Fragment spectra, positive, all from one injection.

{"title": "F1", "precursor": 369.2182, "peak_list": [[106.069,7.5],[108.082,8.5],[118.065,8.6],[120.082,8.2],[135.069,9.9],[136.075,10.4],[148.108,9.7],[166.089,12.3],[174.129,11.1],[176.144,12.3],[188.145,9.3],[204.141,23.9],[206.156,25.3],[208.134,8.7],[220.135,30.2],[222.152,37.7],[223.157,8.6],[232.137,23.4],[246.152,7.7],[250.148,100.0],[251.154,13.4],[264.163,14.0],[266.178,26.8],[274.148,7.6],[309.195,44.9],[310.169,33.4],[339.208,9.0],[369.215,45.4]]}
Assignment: Best ion formula, uncertain: C22H29N2O3+. Observed at 4.6 min.
Annotated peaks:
  108.082: C7H10N+
  118.065: C8H8N+
  136.075: C8H10NO+
  176.144: C12H18N+
  208.134: C12H18NO2+
  250.148: C17H18N2+•
  264.163: C18H20N2+•
  266.178: C18H22N2+•
  309.195: C20H25N2O+
  310.169: C19H22N2O2+•
  339.208: C21H27N2O2+
  369.215: C22H29N2O3+ precursor

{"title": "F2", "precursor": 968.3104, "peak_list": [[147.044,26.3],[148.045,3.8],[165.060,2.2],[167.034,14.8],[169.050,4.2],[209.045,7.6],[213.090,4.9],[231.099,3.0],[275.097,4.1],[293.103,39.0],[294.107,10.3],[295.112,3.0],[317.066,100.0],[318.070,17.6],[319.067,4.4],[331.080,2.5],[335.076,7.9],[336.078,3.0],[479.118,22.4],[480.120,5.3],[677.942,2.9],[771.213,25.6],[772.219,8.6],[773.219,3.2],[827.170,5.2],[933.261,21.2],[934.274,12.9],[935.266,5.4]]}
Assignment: Best ion formula, uncertain: C43H54NO24+. Observed at 5.0 min.
Annotated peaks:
  147.044: C9H7O2+
  167.034: C8H7O4+
  169.050: C8H9O4+
  209.045: C10H9O5+
  213.090: C14H13O2+
  275.097: C8H19O10+
  293.103: C15H17O6+
  317.066: C16H13O7+
  319.067: C12H15O10+
  335.076: C16H15O8+
  479.118: C22H23O12+
  933.261: C43H49O23+
  934.274: C43H50O23+•

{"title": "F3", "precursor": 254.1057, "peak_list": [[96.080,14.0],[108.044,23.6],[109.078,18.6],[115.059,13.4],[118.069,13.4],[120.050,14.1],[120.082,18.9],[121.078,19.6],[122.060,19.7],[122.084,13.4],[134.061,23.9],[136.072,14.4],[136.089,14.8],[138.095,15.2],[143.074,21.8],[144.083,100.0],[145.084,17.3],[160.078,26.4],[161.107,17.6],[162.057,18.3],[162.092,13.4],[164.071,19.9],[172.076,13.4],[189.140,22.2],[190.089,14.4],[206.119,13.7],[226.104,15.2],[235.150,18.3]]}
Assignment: Mass differences fit CH2O2 + H2O to 190.089. Observed at 4.6 min.

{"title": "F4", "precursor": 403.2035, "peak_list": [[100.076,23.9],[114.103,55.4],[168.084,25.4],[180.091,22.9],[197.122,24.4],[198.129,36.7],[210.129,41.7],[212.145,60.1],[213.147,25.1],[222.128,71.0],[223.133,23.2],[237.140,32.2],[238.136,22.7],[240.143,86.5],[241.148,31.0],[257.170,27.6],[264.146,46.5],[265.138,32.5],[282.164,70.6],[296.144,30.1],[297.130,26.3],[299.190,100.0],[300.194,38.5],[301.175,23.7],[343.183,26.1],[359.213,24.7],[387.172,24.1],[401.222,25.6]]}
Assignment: Mass differences fit CO2 to 359.213, C2H4O2 to 343.183. Observed at 4.7 min.

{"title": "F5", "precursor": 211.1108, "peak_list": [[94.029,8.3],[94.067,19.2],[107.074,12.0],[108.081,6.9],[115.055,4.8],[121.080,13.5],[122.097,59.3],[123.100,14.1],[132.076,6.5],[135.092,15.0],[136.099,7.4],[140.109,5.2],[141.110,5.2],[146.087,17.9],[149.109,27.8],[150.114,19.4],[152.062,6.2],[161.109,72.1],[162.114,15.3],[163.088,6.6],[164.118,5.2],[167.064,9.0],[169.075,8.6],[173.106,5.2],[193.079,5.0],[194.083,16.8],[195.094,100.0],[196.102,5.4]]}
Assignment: No annotation. Observed at 4.7 min.

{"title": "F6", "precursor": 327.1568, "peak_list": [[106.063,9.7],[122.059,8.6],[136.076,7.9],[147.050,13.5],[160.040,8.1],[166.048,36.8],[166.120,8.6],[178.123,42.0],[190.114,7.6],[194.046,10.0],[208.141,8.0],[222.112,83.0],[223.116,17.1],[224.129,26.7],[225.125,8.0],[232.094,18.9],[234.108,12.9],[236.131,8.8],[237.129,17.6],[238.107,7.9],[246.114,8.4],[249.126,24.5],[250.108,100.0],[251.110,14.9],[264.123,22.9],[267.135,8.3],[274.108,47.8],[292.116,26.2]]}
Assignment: Ion C15H23N2O6+, likely [M+H]+ of C15H22N2O6; structure open. Observed at 4.9 min.
Annotated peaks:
  122.059: C7H8NO+
  136.076: C8H10NO+
  160.040: C9H6NO2+
  178.123: C11H16NO+
  194.046: C9H8NO4+
  222.112: C12H16NO3+
  224.129: C12H18NO3+
  225.125: C11H17N2O3+
  238.107: C12H16NO4+
  246.114: C14H16NO3+
  250.108: C13H16NO4+
  264.123: C14H18NO4+
  267.135: C13H19N2O4+
  274.108: C15H16NO4+
  292.116: C15H18NO5+

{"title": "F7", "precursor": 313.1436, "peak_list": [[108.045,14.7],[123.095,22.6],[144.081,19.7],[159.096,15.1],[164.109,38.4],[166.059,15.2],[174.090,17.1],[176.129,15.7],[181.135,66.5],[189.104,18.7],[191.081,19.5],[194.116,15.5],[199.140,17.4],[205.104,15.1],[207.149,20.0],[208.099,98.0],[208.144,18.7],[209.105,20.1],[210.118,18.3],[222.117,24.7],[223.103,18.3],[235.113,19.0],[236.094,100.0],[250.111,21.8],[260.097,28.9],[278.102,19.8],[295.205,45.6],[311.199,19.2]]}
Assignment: Fragments with one fitting formula: 144.081 C10H10N+, 108.045 C6H6NO+. Observed at 4.5 min.

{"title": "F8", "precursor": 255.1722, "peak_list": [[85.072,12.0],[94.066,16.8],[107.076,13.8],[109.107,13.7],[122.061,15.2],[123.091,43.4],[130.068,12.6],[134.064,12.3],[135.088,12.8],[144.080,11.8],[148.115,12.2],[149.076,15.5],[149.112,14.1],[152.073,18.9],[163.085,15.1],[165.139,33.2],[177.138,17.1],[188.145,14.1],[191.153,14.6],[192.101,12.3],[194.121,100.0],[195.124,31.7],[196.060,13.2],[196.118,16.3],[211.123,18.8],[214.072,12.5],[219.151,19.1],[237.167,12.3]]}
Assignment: Best ion formula, uncertain: C13H23N2O3+. A better scan would help confirm this. Some main peaks are unassigned, so the spectrum may be mixed. Observed at 4.8 min.

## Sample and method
Organism: Solanum tuberosum
MS platform: maXis Impact
Method: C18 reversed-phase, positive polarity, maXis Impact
Flesh color: Purple
Material: potato tuber
Strain: All Blue
Treatment: Chips
Project: Potato Metabolites - C18-LC-MS/MS - Positive Polarity
Keywords: Potato metabolites
MassIVE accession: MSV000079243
